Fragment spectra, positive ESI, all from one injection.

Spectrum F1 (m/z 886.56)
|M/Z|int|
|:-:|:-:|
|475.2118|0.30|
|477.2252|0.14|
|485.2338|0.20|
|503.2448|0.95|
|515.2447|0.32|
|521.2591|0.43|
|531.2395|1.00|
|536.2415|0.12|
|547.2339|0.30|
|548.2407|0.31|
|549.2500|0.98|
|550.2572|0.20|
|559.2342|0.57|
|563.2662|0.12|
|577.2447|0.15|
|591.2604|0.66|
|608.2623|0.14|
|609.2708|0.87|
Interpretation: Tentative composition C55H73N4O6+. What was isolated is the M+1 isotope of that ion. Confidence 0.54. Retention time: 594 s.

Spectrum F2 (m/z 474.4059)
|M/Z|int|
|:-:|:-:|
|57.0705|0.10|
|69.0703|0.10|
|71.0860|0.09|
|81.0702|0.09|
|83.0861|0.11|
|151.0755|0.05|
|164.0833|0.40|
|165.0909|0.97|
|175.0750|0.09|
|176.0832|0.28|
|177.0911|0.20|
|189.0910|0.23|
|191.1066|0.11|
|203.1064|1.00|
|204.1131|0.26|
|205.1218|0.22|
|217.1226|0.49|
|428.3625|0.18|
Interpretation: Fragments with one fitting formula: 83.0861 C6H11+, 81.0702 C6H9+, 71.0860 C5H11+, 69.0703 C5H9+, 57.0705 C4H9+. Retention time: 603 s.

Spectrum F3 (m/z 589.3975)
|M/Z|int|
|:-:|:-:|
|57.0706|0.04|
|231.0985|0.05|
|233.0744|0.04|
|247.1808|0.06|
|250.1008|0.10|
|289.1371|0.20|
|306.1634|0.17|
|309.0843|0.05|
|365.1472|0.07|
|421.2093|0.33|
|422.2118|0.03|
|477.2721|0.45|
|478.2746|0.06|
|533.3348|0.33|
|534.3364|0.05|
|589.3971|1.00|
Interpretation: Fragments with one fitting formula: 57.0706 C4H9+. Retention time: 597 s.

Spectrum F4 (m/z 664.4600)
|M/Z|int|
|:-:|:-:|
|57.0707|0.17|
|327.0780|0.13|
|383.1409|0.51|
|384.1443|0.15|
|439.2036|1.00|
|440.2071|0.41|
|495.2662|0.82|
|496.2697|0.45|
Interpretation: [M+H]+ of C42H63O4P, probably Tris(2,4-di-tert-butylphenyl)phosphate, CC(C)(C)c1ccc(OP(=O)(Oc2ccc(C(C)(C)C)cc2C(C)(C)C)Oc2ccc(C(C)(C)C)cc2C(C)(C)C)c(C(C)(C)C)c1. What was isolated is the M+1 isotope of that ion. Confidence 0.76. Retention time: 596 s.

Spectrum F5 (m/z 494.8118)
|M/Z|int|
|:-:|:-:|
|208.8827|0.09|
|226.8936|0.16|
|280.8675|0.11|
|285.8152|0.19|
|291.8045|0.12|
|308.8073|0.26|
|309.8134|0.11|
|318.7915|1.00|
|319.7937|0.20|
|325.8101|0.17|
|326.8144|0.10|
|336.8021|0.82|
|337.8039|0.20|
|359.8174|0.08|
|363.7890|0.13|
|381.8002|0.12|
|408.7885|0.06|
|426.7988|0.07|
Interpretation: Reads as inorganic or metal-containing ion. Confidence 0.80. Retention time: 612 s.

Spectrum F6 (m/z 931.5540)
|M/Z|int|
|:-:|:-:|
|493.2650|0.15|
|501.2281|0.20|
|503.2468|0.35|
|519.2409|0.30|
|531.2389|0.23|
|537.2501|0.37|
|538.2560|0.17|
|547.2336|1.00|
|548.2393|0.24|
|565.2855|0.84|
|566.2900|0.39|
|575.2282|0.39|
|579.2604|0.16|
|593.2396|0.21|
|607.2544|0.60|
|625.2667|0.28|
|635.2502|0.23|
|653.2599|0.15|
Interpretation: No confident match or formula. Retention time: 592 s.

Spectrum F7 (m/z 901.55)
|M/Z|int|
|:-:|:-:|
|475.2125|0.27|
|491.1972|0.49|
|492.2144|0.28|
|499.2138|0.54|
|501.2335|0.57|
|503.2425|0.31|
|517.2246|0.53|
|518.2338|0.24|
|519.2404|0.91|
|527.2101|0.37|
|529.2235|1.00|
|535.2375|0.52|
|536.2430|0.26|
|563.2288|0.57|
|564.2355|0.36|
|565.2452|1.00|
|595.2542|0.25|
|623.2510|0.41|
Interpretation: Unknown. Retention time: 589 s.

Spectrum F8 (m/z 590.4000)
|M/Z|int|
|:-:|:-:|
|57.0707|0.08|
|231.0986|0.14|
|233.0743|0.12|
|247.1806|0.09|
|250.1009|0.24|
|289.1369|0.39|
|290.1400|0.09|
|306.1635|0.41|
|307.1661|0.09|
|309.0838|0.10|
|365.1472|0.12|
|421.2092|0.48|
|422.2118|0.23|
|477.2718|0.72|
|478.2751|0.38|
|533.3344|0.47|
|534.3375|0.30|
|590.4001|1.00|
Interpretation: Tentatively CCCCCCCCSc1nc(Nc2cc(C(C)(C)C)c(O)c(C(C)(C)C)c2)nc(SCCCCCCCC)n1 (C33H56N4OS2, [M+H]+). Likely class: Thioethers. What was isolated is the M+1 isotope of that ion. Confidence 0.64. Retention time: 597 s.

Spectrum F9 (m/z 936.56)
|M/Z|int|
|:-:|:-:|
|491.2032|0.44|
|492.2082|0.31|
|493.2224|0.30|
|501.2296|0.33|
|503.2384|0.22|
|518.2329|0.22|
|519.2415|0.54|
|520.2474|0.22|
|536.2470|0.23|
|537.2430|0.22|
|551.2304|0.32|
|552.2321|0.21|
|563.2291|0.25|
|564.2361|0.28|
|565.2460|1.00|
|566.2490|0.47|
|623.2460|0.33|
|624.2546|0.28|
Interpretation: Tentative composition C55H75N4O9+. What was isolated is the M+1 isotope of that ion. Confidence 0.65. Retention time: 592 s.

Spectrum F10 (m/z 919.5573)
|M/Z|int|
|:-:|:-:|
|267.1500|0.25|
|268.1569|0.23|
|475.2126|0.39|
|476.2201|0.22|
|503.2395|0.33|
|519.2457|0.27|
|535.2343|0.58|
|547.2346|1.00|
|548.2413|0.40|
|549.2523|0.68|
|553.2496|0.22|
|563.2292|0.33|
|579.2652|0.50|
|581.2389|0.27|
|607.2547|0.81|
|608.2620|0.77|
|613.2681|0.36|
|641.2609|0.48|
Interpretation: No annotation. Retention time: 590 s.

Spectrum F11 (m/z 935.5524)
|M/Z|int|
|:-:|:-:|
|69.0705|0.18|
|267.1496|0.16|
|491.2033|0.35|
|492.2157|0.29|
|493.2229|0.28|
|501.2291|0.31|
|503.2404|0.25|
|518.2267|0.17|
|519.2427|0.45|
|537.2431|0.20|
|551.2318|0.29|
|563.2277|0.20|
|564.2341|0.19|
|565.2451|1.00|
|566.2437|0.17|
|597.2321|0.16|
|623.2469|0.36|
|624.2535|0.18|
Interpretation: Fragments with one fitting formula: 69.0705 C5H9+. Retention time: 594 s.

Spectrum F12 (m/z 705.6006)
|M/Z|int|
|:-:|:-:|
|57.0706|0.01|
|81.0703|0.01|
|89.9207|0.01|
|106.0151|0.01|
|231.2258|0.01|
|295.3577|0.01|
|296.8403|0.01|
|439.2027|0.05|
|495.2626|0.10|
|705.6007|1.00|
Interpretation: Fragments with one fitting formula: 81.0703 C6H9+, 57.0706 C4H9+. Retention time: 606 s.

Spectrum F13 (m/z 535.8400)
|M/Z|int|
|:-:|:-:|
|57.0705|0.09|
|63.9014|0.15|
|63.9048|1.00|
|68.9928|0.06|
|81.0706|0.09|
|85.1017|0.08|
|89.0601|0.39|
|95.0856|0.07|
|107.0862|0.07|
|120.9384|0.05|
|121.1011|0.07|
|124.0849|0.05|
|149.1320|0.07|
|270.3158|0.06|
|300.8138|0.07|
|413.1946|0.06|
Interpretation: Fragments with one fitting formula: 107.0862 C8H11+, 95.0856 C7H11+, 89.0601 C4H9O2+, 85.1017 C6H13+, 81.0706 C6H9+, 57.0705 C4H9+. Possible markers: 89.0601 (polyethylene glycol unit). Retention time: 614 s.

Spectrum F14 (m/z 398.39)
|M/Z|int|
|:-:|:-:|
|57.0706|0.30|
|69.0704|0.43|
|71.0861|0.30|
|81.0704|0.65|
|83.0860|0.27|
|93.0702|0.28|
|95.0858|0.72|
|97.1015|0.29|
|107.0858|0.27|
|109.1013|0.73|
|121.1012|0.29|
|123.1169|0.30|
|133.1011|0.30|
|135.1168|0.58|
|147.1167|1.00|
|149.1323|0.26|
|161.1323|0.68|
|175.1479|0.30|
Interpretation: Fragments with one fitting formula: 109.1013 C8H13+, 107.0858 C8H11+, 97.1015 C7H13+, 95.0858 C7H11+, 93.0702 C7H9+, 83.0860 C6H11+, 81.0704 C6H9+, 71.0861 C5H11+, 69.0704 C5H9+, 57.0706 C4H9+. Retention time: 617 s.

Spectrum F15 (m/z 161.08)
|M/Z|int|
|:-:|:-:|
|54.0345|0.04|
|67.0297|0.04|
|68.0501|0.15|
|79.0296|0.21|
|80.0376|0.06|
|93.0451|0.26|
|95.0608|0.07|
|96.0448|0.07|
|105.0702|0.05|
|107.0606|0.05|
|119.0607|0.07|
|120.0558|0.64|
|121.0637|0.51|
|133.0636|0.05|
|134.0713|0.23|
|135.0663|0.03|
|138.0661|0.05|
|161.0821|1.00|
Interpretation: Fragments with one fitting formula: 107.0606 C6H7N2+, 96.0448 C5H6NO+, 95.0608 C5H7N2+, 93.0451 C5H5N2+, 79.0296 C4H3N2+, 68.0501 C4H6N+, 67.0297 C3H3N2+, 54.0345 C3H4N+. Retention time: 605 s.

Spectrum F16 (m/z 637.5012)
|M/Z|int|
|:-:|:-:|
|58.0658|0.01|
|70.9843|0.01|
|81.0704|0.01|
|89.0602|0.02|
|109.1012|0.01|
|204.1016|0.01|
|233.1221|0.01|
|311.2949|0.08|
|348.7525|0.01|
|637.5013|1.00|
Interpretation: Fragments with one fitting formula: 109.1012 C8H13+, 89.0602 C4H9O2+, 81.0704 C6H9+, 58.0658 C3H8N+. Possible markers: 89.0602 (polyethylene glycol unit). Retention time: 608 s.

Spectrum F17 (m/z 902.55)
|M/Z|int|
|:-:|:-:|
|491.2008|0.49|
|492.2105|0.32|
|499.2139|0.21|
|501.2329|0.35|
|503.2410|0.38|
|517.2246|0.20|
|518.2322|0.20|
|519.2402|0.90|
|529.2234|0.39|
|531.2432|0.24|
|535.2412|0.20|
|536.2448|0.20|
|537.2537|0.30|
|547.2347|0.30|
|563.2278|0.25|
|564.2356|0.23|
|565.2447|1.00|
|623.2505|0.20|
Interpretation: Tentatively C=Cc1c(C)c2cc3nc(c4c5[nH]c(cc6nc(cc1[nH]2)C(C=O)=C6CC)c(C)c5C(=O)C4(O)C(=O)OC)C(CCC(=O)OCC=C(C)CCCC(C)CCCC(C)CCCC(C)C)C3C or a related isomer (C55H72N4O7, [M+H]+). What was isolated is the M+1 isotope of that ion. Confidence 0.50. Retention time: 590 s.

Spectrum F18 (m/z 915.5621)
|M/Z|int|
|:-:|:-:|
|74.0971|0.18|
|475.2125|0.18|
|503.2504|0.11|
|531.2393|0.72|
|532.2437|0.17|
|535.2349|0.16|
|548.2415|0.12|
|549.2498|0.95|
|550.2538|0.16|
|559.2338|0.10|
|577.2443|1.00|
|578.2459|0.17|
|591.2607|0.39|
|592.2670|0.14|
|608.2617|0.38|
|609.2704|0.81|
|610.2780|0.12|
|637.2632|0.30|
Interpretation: Fragments with one fitting formula: 74.0971 C4H12N+. Retention time: 589 s.

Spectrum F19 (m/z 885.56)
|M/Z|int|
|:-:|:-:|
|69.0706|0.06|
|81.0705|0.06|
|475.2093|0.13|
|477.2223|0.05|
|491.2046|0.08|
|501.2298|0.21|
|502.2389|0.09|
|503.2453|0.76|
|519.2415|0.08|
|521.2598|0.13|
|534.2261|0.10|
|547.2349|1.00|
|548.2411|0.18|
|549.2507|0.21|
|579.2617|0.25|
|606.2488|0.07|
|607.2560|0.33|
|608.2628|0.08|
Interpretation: Fragments with one fitting formula: 81.0705 C6H9+, 69.0706 C5H9+. Retention time: 591 s.

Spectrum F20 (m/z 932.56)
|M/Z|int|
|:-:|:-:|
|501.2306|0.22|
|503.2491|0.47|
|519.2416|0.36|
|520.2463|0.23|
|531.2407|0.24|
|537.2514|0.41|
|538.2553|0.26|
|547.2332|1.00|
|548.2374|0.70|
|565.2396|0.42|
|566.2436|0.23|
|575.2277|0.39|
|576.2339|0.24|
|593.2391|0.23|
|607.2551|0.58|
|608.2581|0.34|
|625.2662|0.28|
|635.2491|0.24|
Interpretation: Unassigned. Retention time: 589 s.

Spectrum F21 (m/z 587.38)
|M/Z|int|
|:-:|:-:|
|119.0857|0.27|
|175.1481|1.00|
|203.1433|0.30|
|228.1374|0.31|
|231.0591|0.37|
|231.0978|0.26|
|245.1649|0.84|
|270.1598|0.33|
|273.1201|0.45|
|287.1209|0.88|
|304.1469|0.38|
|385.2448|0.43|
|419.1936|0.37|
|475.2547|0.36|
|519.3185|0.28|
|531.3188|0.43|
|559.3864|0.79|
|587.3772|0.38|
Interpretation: Fragments with one fitting formula: 119.0857 C9H11+. Retention time: 598 s.

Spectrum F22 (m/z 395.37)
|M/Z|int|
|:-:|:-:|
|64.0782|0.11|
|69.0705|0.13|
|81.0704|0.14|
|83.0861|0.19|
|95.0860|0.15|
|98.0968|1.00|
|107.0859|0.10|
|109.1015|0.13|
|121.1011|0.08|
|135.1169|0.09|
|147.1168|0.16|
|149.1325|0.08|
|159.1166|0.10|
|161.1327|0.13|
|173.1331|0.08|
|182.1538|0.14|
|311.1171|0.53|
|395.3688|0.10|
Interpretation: Fragments with one fitting formula: 109.1015 C8H13+, 107.0859 C8H11+, 98.0968 C6H12N+, 95.0860 C7H11+, 83.0861 C6H11+, 81.0704 C6H9+, 69.0705 C5H9+. Retention time: 600 s.

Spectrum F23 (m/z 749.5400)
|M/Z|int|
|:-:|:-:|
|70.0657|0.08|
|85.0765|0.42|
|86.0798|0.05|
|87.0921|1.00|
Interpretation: Fragments with one fitting formula: 87.0921 C4H11N2+, 85.0765 C4H9N2+, 70.0657 C4H8N+. Retention time: 596 s.

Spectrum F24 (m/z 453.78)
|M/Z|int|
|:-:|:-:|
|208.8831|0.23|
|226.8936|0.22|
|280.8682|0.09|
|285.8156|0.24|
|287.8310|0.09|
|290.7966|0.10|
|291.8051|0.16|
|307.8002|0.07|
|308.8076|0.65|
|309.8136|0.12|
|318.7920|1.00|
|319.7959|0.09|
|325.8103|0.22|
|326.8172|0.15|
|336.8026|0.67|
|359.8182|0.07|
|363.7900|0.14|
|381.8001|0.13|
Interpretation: Reads as inorganic or metal-containing ion. Confidence 0.80. Retention time: 591 s.

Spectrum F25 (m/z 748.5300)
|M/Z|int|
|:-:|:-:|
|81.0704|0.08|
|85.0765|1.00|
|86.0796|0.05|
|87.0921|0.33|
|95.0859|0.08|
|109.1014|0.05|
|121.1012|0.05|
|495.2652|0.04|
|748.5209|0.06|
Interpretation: Fragments with one fitting formula: 95.0859 C7H11+, 87.0921 C4H11N2+, 85.0765 C4H9N2+, 81.0704 C6H9+. Retention time: 598 s.

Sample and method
Species: Euphorbiaceae
Mass spectrometer: Q-Exactive Plus
Preparation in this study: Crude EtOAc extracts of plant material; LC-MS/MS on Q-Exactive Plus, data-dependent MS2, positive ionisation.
Setting: New Caledonia
Material: plant crude extract
Extract: ethyl acetate
Method: Q-Exactive Plus, ddMS2, positive mode
Data set: New Caledonian Euphorbiaceae part2
